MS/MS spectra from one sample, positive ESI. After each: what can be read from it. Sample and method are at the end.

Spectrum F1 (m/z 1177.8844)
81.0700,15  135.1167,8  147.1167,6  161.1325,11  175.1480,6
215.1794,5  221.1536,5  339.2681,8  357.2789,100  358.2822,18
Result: Fragments with one fitting formula: 161.1325 C12H17+, 147.1167 C11H15+, 135.1167 C10H15+, 81.0700 C6H9+. Formula: undetermined. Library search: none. RT = 265 s

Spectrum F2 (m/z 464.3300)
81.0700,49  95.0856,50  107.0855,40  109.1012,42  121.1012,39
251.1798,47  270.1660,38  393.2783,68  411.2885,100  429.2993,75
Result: Fragments with one fitting formula: 109.1012 C8H13+, 107.0855 C8H11+, 95.0856 C7H11+, 81.0700 C6H9+. Formula: undetermined. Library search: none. RT = 264 s

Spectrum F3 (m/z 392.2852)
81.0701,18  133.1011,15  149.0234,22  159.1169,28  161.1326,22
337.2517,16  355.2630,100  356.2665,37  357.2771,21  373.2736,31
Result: Fragments with one fitting formula: 161.1326 C12H17+, 159.1169 C12H15+, 133.1011 C10H13+, 81.0701 C6H9+. Formula: undetermined. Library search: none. RT = 258 s

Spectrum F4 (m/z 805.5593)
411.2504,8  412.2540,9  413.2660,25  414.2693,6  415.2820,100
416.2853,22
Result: Best ion formula, uncertain: C48H78NaO8+. Likely class: Steroids and steroid derivatives. RT = 279 s.
Ranked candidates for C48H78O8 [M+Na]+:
0.13 CC(CCC(=O)OC1CCC2(C)C(C1)CC(O)C1C2CC(O)C2(C)C(C(C)CCC(=O)O)CCC12)C1CCC2C3CCC4CC(O)CCC4(C)C3CC(O)C12C
0.11 CC(CCC(=O)OC1CCC2(C)C(C1)CC(O)C1C2CC(O)C2(C)C(C(C)CCC(=O)O)CCC12)C1CCC2C3C(O)CC4CC(O)CCC4(C)C3CCC12C
0.76 none of these

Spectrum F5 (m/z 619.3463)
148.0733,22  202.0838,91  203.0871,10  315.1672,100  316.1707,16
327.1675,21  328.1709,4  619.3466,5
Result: [M+Na]+ of C33H48N4O6, probably Stercobilinogen, CCC1C(=O)NC(Cc2[nH]c(Cc3[nH]c(CC4NC(=O)C(C)C4CC)c(C)c3CCC(=O)O)c(CCC(=O)O)c2C)C1C. RT = 268 s.
Ranked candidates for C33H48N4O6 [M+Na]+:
0.77 Stercobilinogen, CCC1C(=O)NC(Cc2[nH]c(Cc3[nH]c(CC4NC(=O)C(C)C4CC)c(C)c3CCC(=O)O)c(CCC(=O)O)c2C)C1C
0.23 none of these
Assigned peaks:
619.3466 precursor
202.0838 C10H13NNaO2+
148.0733 C7H11NNaO+

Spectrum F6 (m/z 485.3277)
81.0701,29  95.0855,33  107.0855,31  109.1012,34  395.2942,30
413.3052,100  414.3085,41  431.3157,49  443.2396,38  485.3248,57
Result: Best ion formula, uncertain: C30H45O5+. A better scan would help confirm this. RT = 263 s.
Assigned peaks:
485.3248 precursor
431.3157 C27H43O4+
413.3052 C27H41O3+
395.2942 C27H39O2+
109.1012 C8H13+
107.0855 C8H11+
95.0855 C7H11+
81.0701 C6H9+

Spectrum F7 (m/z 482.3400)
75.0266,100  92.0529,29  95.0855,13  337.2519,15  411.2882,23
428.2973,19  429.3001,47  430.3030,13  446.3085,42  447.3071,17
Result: Fragments with one fitting formula: 95.0855 C7H11+. Formula: undetermined. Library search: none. RT = 263 s

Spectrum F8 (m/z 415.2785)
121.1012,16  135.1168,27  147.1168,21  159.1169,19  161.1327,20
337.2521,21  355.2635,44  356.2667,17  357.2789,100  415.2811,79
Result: Likely ChenoDeoxyCholic acid, CC(CCC(=O)O)C1CCC2C3C(O)CC4CC(O)CCC4(C)C3CCC12C or a close isomer (C24H40O4, [M+Na]+). Likely class: Steroids and steroid derivatives. RT = 279 s.
Ranked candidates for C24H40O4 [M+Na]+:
0.30 Deoxycholic acid, CC(CCC(=O)O)C1CCC2C3CCC4CC(O)CCC4(C)C3CC(O)C12C
0.07 CC(CCC(=O)O)C1CCC2C3CCC4CC(O)CCC4(C)C3C(O)CC12C
0.07 ChenoDeoxyCholic acid, CC(CCC(=O)O)C1CCC2C3C(O)CC4CC(O)CCC4(C)C3CCC12C
0.56 none of these
Assigned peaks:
415.2811 precursor
357.2789 C24H37O2+
355.2635 C24H35O2+
161.1327 C12H17+
159.1169 C12H15+
147.1168 C11H15+
135.1168 C10H15+

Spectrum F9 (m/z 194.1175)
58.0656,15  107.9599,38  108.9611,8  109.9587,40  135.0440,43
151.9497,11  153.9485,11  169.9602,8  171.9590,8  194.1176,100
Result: C11H16NO2+; most likely C11H15NO2 as [M+H]+. No structure assigned. RT = 260 s

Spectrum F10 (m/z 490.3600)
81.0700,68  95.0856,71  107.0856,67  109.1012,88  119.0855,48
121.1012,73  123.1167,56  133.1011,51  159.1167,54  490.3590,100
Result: Best ion formula, uncertain: C30H49O5+. What was isolated is the M+1 isotope of that ion. RT = 257 s

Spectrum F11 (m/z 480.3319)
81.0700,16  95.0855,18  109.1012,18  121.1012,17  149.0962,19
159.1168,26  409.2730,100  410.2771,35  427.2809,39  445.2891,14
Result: C27H46NO6+; most likely C27H42O6 as [M+NH4]+. No structure assigned. A better scan would help confirm this. RT = 258 s.
Assigned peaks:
409.2730 C27H37O3+
159.1168 C12H15+
149.0962 C10H13O+
109.1012 C8H13+
95.0855 C7H11+
81.0700 C6H9+

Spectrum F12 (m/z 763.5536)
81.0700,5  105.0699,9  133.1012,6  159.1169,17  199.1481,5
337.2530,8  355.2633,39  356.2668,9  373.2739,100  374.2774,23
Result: Fragments with one fitting formula: 159.1169 C12H15+, 133.1012 C10H13+, 105.0699 C8H9+, 81.0700 C6H9+. Formula: undetermined. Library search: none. RT = 275 s

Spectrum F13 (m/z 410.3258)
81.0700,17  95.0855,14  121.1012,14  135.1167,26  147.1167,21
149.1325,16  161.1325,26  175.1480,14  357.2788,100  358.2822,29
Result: Likely Deoxycholic acid, CC(CCC(=O)O)C1CCC2C3CCC4CC(O)CCC4(C)C3CC(O)C12C or a close isomer (C24H40O4, [M+NH4]+). Likely class: Steroids and steroid derivatives. RT = 265 s.
Ranked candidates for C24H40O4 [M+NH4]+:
0.41 Deoxycholic acid, CC(CCC(=O)O)C1CCC2C3CCC4CC(O)CCC4(C)C3CC(O)C12C
0.08 Hyodeoxycholic acid, CC(CCC(=O)O)C1CCC2C3CC(O)C4CC(O)CCC4(C)C3CCC12C
0.08 ChenoDeoxyCholic acid, CC(CCC(=O)O)C1CCC2C3C(O)CC4CC(O)CCC4(C)C3CCC12C
0.04 CC(CCC(=O)O)C1CCC2C3CCC4CC(O)CCC4(C)C3C(O)CC12C
0.04 11beta,12beta-Dihydroxy-5beta-cholan-24-oic Acid, CC(CCC(=O)O)C1CCC2C3CCC4CCCCC4(C)C3C(O)C(O)C12C
0.35 none of these
Assigned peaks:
357.2788 C24H37O2+
175.1480 C13H19+
161.1325 C12H17+
149.1325 C11H17+
147.1167 C11H15+
135.1167 C10H15+
95.0855 C7H11+
81.0700 C6H9+

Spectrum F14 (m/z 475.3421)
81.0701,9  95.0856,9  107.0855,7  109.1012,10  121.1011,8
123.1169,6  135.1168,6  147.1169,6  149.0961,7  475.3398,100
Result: Best ion formula, uncertain: C29H47O5+. RT = 264 s.
Assigned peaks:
475.3398 precursor
149.0961 C10H13O+
147.1169 C11H15+
135.1168 C10H15+
123.1169 C9H15+
109.1012 C8H13+
107.0855 C8H11+
95.0856 C7H11+
81.0701 C6H9+

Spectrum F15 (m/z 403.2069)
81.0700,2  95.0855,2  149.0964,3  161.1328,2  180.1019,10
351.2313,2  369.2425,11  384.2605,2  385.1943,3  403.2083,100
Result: Best ion formula, uncertain: C21H32NaO6+. RT = 276 s

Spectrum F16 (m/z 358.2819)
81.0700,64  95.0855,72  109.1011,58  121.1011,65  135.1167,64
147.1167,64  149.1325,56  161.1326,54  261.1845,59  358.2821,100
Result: Fragments with one fitting formula: 161.1326 C12H17+, 149.1325 C11H17+, 147.1167 C11H15+, 135.1167 C10H15+, 109.1011 C8H13+, 95.0855 C7H11+, 81.0700 C6H9+. Formula: undetermined. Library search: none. RT = 278 s

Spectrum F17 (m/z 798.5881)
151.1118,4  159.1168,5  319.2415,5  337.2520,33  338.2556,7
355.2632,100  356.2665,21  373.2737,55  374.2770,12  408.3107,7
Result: [2M+NH4]+ of C24H38O4; a weak lead is 7alpha-hydroxy-3-oxo-5beta-cholan-24-oate, CC(CCC(=O)O)C1CCC2C3C(O)CC4CC(=O)CCC4(C)C3CCC12C or something close to it. Likely class: Steroids and steroid derivatives. Another ion of the same compound would help confirm this. RT = 277 s.
Assigned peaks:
408.3107 C24H42NO4+
373.2737 C24H37O3+
355.2632 C24H35O2+
337.2520 C24H33O+
319.2415 C24H31+
159.1168 C12H15+
151.1118 C10H15O+

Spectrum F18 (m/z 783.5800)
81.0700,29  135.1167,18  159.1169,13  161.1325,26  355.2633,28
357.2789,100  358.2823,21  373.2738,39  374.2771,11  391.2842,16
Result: Best ion formula, uncertain: C48H79O8+. RT = 270 s.
Ranked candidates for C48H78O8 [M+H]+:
0.08 CC(CCC(=O)O)C1CCC2C3C(O)CC4CC(OC(=O)CCC(C)C5CCC6C7C(O)CC8CC(O)CCC8(C)C7CC(O)C56C)CCC4(C)C3CCC12C
0.03 CC(CCC(=O)OC1CCC2(C)C(C1)CC(O)C1C2CC(O)C2(C)C(C(C)CCC(=O)O)CCC12)C1CCC2C3CCC4CC(O)CCC4(C)C3CC(O)C12C
0.89 none of these
Assigned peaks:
391.2842 C24H39O4+
373.2738 C24H37O3+
357.2789 C24H37O2+
355.2633 C24H35O2+
161.1325 C12H17+
159.1169 C12H15+
135.1167 C10H15+
81.0700 C6H9+

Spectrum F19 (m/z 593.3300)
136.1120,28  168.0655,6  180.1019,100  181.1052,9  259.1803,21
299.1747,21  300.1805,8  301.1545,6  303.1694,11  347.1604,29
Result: [M+H]+ of C33H44N4O6; best candidate, uncertain: Urobilinogen, CCC1=C(C)C(Cc2[nH]c(Cc3[nH]c(CC4NC(=O)C(C)=C4CC)c(C)c3CCC(=O)O)c(CCC(=O)O)c2C)NC1=O. Likely class: Tetrapyrroles and derivatives. RT = 262 s.
Ranked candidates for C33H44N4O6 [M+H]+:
0.61 Urobilinogen, CCC1=C(C)C(Cc2[nH]c(Cc3[nH]c(CC4NC(=O)C(C)=C4CC)c(C)c3CCC(=O)O)c(CCC(=O)O)c2C)NC1=O
0.08 CCC1=C(C)C(Cc2[nH]c(Cc3[nH]c(CC4NC(=O)C(CC)=C4C)c(C)c3CCC(=O)O)c(CCC(=O)O)c2C)NC1=O
0.31 none of these
Assigned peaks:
347.1604 C18H23N2O5+
303.1694 C17H23N2O3+
301.1545 C17H21N2O3+
299.1747 C18H23N2O2+
259.1803 C16H23N2O+
180.1019 C10H14NO2+
168.0655 C8H10NO3+
136.1120 C9H14N+

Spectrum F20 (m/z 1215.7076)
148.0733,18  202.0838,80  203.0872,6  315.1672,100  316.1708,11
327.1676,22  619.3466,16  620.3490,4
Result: Best ion formula, uncertain: C66H96N8NaO12+. Likely class: Tetrapyrroles and derivatives. RT = 271 s.
Ranked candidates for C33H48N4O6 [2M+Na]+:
0.30 Stercobilinogen, CCC1C(=O)NC(Cc2[nH]c(Cc3[nH]c(CC4NC(=O)C(C)C4CC)c(C)c3CCC(=O)O)c(CCC(=O)O)c2C)C1C
0.70 none of these
Assigned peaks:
148.0733 C7H11NNaO+

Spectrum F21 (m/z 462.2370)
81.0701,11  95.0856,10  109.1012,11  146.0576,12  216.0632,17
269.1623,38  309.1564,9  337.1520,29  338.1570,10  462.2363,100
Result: Fragments with one fitting formula: 109.1012 C8H13+, 95.0856 C7H11+, 81.0701 C6H9+. Formula: undetermined. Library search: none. RT = 264 s

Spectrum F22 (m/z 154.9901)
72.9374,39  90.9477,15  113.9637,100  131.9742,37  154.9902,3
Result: Reads as inorganic or metal-containing ion. RT = 262 s

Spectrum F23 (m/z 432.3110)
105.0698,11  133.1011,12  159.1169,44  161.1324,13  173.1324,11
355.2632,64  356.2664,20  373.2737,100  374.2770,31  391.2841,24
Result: Best ion formula, uncertain: C26H42NO4+. Another ion of the same compound would help confirm this. RT = 272 s.
Assigned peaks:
391.2841 C24H39O4+
373.2737 C24H37O3+
355.2632 C24H35O2+
173.1324 C13H17+
161.1324 C12H17+
159.1169 C12H15+
133.1011 C10H13+
105.0698 C8H9+

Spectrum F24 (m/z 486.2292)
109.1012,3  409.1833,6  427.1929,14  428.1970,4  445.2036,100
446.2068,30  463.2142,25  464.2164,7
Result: Ranked ion formulas (unconfirmed): C30H32NO5+ 0.38. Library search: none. RT = 277 s

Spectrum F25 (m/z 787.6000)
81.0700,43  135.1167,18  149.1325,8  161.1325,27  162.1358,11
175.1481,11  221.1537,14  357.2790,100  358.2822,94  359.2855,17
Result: Best ion formula, uncertain: C48H81O8+. What was isolated is the M+2 isotope of that ion. RT = 267 s

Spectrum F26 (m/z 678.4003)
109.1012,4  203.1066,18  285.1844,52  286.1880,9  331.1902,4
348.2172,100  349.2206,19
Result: Best ion formula, uncertain: C40H56NO8+. Another ion of the same compound would help confirm this. RT = 273 s.
Assigned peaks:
348.2172 C20H30NO4+
285.1844 C19H25O2+
203.1066 C13H15O2+

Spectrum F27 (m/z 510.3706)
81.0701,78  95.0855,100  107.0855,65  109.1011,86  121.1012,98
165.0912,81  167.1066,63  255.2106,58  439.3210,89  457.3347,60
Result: Fragments with one fitting formula: 109.1011 C8H13+, 107.0855 C8H11+, 95.0855 C7H11+, 81.0701 C6H9+. Formula: undetermined. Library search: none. RT = 261 s

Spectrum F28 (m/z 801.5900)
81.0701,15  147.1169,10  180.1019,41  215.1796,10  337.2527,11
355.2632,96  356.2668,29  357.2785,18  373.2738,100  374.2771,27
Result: Fragments with one fitting formula: 147.1169 C11H15+, 81.0701 C6H9+. Formula: undetermined. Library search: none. RT = 260 s

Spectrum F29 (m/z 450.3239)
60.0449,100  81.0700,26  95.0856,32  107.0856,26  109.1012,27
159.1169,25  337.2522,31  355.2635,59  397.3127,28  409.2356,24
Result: Ion formula C26H44NO5+; adduct and structure open. A better scan would help confirm this. RT = 278 s.
Assigned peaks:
355.2635 C24H35O2+
337.2522 C24H33O+
159.1169 C12H15+
109.1012 C8H13+
107.0856 C8H11+
95.0856 C7H11+
81.0700 C6H9+

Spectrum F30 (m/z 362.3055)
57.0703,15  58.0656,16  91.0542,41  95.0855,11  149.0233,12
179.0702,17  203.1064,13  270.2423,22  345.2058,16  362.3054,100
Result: Best ion formula, uncertain: C23H40NO2+. RT = 263 s.
Assigned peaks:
362.3054 precursor
270.2423 C16H32NO2+
95.0855 C7H11+
91.0542 C7H7+
58.0656 C3H8N+
57.0703 C4H9+

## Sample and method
Organism: Rattus norvegicus
Instrument: Q Exactive
Sample metadata: material: feces
Study: ONR RatStudy
